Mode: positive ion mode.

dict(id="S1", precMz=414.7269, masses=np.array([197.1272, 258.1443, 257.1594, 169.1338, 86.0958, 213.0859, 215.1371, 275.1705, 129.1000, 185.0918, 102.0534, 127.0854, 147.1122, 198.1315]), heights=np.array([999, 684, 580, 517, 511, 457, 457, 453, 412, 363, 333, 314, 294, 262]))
By mass alone: 169.1338 C9H17N2O+, 147.1122 C6H15N2O2+, 86.0958 C5H12N+. Commonly read as 86.0958 (leucine or isoleucine immonium), though other structures fit. Formula: undetermined. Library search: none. tR 2.4 min.

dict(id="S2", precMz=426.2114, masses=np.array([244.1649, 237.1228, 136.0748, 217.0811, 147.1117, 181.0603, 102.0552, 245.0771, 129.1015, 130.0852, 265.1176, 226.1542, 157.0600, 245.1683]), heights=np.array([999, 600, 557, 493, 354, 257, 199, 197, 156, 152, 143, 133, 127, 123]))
By mass alone: 157.0600 C6H9N2O3+, 147.1117 C6H15N2O2+, 102.0552 C4H8NO2+. Formula: undetermined. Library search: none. tR 2.5 min.

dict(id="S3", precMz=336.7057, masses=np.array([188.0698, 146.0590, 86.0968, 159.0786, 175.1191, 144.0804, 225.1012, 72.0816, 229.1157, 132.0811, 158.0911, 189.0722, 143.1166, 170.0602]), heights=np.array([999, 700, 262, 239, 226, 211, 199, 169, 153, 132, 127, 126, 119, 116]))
By mass alone: 132.0811 C9H10N+, 86.0968 C5H12N+. Commonly read as 86.0968 (leucine or isoleucine immonium), though other structures fit. Formula: undetermined. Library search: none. tR 2.5 min.

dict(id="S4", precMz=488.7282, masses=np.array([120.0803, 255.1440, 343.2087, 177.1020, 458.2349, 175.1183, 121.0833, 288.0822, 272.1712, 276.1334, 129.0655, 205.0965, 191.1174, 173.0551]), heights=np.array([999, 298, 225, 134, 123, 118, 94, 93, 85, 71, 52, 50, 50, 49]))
By mass alone: 129.0655 C5H9N2O2+. Formula: undetermined. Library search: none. tR 2.5 min.

dict(id="S5", precMz=360.2125, masses=np.array([215.1381, 197.1272, 86.0961, 102.0548, 170.1172, 84.0451, 118.0859, 110.0713, 216.1411, 231.1708, 129.0649, 72.0820, 198.1312, 141.0618]), heights=np.array([999, 584, 488, 306, 224, 193, 146, 135, 124, 114, 107, 84, 70, 57]), label=["C10H19N2O3+", "C10H17N2O2+", "C5H12N+", "C4H8NO2+", "C9H16NO2+", "C4H6NO+", "C5H12NO2+", "C5H8N3+", "", "", "C5H9N2O2+", "", "", ""])
[M+H]+ of C16H29N3O6; a weak lead is Glu-Ile-Val, CCC(C)C(NC(=O)C(N)CCC(=O)O)C(=O)NC(C(=O)O)C(C)C or something close to it. Class: Polypeptides. Estimated probability 0.51. tR 2.5 min.
Candidates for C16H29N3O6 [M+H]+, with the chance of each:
Glu-Ile-Val, CCC(C)C(NC(=O)C(N)CCC(=O)O)C(=O)NC(C(=O)O)C(C)C, p=0.34
Glu-Leu-Val, CC(C)CC(NC(=O)C(N)CCC(=O)O)C(=O)NC(C(=O)O)C(C)C, p=0.09
not listed, p=0.57

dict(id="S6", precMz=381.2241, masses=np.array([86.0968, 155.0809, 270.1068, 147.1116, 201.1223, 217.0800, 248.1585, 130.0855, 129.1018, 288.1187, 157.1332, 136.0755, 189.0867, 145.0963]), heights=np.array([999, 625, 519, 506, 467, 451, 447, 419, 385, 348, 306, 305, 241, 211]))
By mass alone: 157.1332 C8H17N2O+, 147.1116 C6H15N2O2+, 145.0963 C6H13N2O2+, 136.0755 C8H10NO+, 129.1018 C6H13N2O+, 86.0968 C5H12N+. Commonly read as 136.0755 (tyrosine immonium), 86.0968 (leucine or isoleucine immonium), though other structures fit. Formula: undetermined. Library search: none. tR 2.5 min.

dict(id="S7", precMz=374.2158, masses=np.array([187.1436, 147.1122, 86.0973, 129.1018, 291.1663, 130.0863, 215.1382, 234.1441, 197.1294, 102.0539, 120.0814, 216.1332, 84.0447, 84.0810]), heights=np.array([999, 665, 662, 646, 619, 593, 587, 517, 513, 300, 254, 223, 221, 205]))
By mass alone: 147.1122 C6H15N2O2+, 130.0863 C6H12NO2+, 129.1018 C6H13N2O+, 102.0539 C4H8NO2+, 84.0810 C5H10N+, 84.0447 C4H6NO+. Commonly read as 84.0810 (lysine or pipecolate immonium), 84.0447 (glutamate or glutamine fragment), though other structures fit. Formula: undetermined. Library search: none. tR 2.6 min.

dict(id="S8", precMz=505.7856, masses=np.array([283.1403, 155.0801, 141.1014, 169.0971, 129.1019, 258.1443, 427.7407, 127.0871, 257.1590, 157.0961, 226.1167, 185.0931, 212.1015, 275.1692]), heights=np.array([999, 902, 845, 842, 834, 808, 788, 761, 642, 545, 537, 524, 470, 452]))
By mass alone: 129.1019 C6H13N2O+. Formula: undetermined. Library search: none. tR 2.6 min.

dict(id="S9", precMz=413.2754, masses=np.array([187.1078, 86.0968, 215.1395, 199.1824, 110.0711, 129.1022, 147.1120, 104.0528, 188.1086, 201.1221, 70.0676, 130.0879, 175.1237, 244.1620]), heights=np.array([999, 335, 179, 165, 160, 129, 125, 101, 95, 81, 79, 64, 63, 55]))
By mass alone: 147.1120 C6H15N2O2+, 129.1022 C6H13N2O+, 86.0968 C5H12N+. Commonly read as 86.0968 (leucine or isoleucine immonium), though other structures fit. Formula: undetermined. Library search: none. tR 2.6 min.

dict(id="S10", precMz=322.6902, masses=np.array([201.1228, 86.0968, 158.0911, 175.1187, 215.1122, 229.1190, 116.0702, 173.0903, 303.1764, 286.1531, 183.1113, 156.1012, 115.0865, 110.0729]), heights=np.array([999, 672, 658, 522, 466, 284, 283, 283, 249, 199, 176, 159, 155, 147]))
By mass alone: 116.0702 C5H10NO2+, 115.0865 C5H11N2O+, 86.0968 C5H12N+. Commonly read as 86.0968 (leucine or isoleucine immonium), though other structures fit. Formula: undetermined. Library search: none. tR 2.6 min.

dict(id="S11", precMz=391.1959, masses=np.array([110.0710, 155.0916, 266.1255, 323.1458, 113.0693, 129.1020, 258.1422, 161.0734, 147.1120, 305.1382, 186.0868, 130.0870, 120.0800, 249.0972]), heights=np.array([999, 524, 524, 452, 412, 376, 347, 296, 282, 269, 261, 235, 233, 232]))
By mass alone: 155.0916 C6H11N4O+, 147.1120 C6H15N2O2+, 129.1020 C6H13N2O+. Formula: undetermined. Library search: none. tR 2.6 min.

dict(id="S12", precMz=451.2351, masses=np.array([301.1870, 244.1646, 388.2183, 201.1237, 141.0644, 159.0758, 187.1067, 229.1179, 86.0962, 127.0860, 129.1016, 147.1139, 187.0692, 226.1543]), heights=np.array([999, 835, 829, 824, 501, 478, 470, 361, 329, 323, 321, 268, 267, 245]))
By mass alone: 159.0758 C6H11N2O3+, 86.0962 C5H12N+. Commonly read as 86.0962 (leucine or isoleucine immonium), though other structures fit. Formula: undetermined. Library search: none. tR 2.6 min.

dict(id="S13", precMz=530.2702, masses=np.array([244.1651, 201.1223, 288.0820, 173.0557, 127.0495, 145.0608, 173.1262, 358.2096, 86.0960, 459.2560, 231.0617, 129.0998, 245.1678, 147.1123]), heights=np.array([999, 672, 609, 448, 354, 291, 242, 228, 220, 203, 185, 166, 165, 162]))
By mass alone: 147.1123 C6H15N2O2+, 127.0495 C5H7N2O2+, 86.0960 C5H12N+. Commonly read as 86.0960 (leucine or isoleucine immonium), though other structures fit. Formula: undetermined. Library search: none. tR 2.6 min.

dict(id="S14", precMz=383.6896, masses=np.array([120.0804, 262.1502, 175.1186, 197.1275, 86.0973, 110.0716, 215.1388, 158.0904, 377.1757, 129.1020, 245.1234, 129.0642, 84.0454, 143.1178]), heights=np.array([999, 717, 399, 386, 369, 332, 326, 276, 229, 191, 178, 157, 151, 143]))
By mass alone: 143.1178 C7H15N2O+, 129.1020 C6H13N2O+. Formula: undetermined. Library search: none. tR 2.7 min.

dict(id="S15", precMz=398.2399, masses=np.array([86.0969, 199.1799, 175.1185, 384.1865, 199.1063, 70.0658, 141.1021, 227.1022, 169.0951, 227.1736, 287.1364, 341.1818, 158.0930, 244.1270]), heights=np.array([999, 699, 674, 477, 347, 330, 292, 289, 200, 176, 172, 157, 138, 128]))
By mass alone: 141.1021 C7H13N2O+, 86.0969 C5H12N+. Commonly read as 86.0969 (leucine or isoleucine immonium), though other structures fit. Formula: undetermined. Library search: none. tR 2.7 min.

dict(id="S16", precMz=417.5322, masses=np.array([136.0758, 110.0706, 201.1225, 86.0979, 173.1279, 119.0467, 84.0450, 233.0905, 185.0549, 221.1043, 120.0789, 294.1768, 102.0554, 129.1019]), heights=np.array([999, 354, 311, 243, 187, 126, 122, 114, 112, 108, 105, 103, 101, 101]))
By mass alone: 136.0758 C8H10NO+, 129.1019 C6H13N2O+, 110.0706 C5H8N3+, 102.0554 C4H8NO2+. Commonly read as 136.0758 (tyrosine immonium), 110.0706 (histidine immonium), though other structures fit. Formula: undetermined. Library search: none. tR 2.7 min.

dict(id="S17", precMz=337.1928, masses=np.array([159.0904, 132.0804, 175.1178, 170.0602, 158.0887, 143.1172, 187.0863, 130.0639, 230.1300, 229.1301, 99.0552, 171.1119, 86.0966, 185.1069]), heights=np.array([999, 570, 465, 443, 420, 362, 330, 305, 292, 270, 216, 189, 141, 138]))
By mass alone: 159.0904 C10H11N2+, 132.0804 C9H10N+, 99.0552 C4H7N2O+, 86.0966 C5H12N+. Commonly read as 159.0904 (tryptophan immonium), though other structures fit. Formula: undetermined. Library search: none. tR 2.7 min.

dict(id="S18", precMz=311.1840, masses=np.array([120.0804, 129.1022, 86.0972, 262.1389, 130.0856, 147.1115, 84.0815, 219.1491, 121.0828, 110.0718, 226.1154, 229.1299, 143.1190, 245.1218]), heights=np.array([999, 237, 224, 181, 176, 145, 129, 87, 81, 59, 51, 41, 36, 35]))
By mass alone: 129.1022 C6H13N2O+. Formula: undetermined. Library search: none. tR 2.7 min.

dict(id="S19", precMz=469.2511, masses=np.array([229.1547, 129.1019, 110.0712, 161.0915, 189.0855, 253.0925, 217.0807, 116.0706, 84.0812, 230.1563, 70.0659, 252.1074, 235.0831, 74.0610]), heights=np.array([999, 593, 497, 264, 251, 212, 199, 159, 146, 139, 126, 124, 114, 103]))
By mass alone: 161.0915 C6H13N2O3+, 129.1019 C6H13N2O+, 116.0706 C5H10NO2+, 84.0812 C5H10N+. Ranked ion formulas (unconfirmed): C18H37N4O10+, score 0.12. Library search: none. tR 2.7 min.

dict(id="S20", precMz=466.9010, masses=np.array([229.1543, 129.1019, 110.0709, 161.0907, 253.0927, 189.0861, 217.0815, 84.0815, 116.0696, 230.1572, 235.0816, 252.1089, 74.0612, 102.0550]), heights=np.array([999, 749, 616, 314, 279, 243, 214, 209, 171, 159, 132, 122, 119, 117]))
By mass alone: 129.1019 C6H13N2O+, 116.0696 C5H10NO2+, 110.0709 C5H8N3+, 102.0550 C4H8NO2+. Commonly read as 110.0709 (histidine immonium), though other structures fit. Formula: undetermined. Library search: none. tR 2.7 min.

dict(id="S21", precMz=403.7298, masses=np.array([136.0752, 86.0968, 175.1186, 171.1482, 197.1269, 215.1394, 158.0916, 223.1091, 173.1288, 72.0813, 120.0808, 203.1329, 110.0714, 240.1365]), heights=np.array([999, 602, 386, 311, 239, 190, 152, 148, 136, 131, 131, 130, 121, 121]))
By mass alone: 158.0916 C6H12N3O2+, 136.0752 C8H10NO+, 86.0968 C5H12N+, 72.0813 C4H10N+. Commonly read as 136.0752 (tyrosine immonium), 86.0968 (leucine or isoleucine immonium), though other structures fit. Formula: undetermined. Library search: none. tR 2.7 min.

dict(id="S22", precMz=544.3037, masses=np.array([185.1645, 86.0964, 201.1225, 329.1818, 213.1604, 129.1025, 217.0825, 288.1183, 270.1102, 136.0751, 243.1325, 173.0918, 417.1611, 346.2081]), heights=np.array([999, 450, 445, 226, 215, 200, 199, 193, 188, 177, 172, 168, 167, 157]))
By mass alone: 173.0918 C7H13N2O3+, 129.1025 C6H13N2O+, 86.0964 C5H12N+. Commonly read as 86.0964 (leucine or isoleucine immonium), though other structures fit. Formula: undetermined. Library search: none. tR 2.8 min.

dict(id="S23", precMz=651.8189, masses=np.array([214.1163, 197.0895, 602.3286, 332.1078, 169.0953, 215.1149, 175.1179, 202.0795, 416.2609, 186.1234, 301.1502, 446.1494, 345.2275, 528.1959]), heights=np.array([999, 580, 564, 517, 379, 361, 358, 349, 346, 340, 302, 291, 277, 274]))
Formula: undetermined. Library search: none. tR 2.8 min.

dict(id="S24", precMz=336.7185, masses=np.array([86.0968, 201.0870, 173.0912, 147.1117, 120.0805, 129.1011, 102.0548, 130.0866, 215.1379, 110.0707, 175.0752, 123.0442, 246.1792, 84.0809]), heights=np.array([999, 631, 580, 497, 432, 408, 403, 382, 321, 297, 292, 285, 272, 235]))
By mass alone: 130.0866 C6H12NO2+, 123.0442 C7H7O2+, 110.0707 C5H8N3+, 102.0548 C4H8NO2+, 86.0968 C5H12N+, 84.0809 C5H10N+. Commonly read as 110.0707 (histidine immonium), 86.0968 (leucine or isoleucine immonium), 84.0809 (lysine or pipecolate immonium), though other structures fit. Formula: undetermined. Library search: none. tR 2.8 min.

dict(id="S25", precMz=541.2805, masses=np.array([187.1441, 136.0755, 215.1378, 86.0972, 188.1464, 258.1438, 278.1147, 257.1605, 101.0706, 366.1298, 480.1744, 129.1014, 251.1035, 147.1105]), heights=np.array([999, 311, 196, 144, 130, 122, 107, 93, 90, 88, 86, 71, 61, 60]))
By mass alone: 136.0755 C8H10NO+, 101.0706 C4H9N2O+. Commonly read as 136.0755 (tyrosine immonium), though other structures fit. Formula: undetermined. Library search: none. tR 2.8 min.

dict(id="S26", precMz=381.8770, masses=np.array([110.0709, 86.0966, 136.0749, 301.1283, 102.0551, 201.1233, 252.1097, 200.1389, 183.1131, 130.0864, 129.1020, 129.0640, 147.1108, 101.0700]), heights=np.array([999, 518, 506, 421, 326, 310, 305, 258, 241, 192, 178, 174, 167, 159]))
By mass alone: 130.0864 C6H12NO2+, 129.1020 C6H13N2O+, 110.0709 C5H8N3+, 102.0551 C4H8NO2+, 101.0700 C4H9N2O+, 86.0966 C5H12N+. Commonly read as 110.0709 (histidine immonium), 86.0966 (leucine or isoleucine immonium), though other structures fit. Formula: undetermined. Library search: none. tR 2.8 min.

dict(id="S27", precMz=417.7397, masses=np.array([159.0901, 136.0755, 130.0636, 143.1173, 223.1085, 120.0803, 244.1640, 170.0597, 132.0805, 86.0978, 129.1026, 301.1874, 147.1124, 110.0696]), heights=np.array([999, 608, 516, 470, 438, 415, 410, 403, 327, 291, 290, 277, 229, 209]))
By mass alone: 147.1124 C6H15N2O2+, 136.0755 C8H10NO+, 132.0805 C9H10N+, 129.1026 C6H13N2O+. Commonly read as 136.0755 (tyrosine immonium), though other structures fit. Formula: undetermined. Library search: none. tR 2.8 min.

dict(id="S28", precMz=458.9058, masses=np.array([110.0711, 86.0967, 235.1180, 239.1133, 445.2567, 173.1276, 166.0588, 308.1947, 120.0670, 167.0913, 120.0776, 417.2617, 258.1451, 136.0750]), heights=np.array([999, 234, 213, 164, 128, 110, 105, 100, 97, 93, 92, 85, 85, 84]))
By mass alone: 86.0967 C5H12N+. Commonly read as 86.0967 (leucine or isoleucine immonium), though other structures fit. Formula: undetermined. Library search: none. tR 2.8 min.

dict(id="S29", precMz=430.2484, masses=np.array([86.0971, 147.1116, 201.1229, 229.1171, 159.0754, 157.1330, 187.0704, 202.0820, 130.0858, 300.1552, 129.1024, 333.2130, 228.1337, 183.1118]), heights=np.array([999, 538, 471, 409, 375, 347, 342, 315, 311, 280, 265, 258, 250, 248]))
By mass alone: 159.0754 C6H11N2O3+, 157.1330 C8H17N2O+, 147.1116 C6H15N2O2+, 129.1024 C6H13N2O+. Formula: undetermined. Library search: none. tR 2.8 min.

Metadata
Sample origin: Mus musculus
Instrument: impact
Sample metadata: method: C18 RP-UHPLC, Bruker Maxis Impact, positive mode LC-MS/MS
Tags: GNPS, Metabolomics, mus musculus
MassIVE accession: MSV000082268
